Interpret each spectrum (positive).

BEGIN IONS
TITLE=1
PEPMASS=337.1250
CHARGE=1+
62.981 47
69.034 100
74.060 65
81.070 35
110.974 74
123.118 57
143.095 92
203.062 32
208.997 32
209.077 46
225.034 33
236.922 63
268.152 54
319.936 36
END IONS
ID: No confident match or formula. RT = 695 s

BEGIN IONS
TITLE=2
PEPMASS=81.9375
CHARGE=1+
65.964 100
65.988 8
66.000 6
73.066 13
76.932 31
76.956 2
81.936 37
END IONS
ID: Likely inorganic or metal-containing ion. (p = 0.65). RT = 693 s

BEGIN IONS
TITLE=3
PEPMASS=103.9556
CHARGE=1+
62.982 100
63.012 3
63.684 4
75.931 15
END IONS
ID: Likely inorganic or metal-containing ion. A better scan would help confirm this. (p = 0.78). RT = 690 s

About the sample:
Organism or sample type: Homo sapiens
MS platform: 6540 Q-TOF LC/MS
Time: 16 h
Material: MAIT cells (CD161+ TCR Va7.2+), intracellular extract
Treatment: IL-12/IL-18 cytokines
Project: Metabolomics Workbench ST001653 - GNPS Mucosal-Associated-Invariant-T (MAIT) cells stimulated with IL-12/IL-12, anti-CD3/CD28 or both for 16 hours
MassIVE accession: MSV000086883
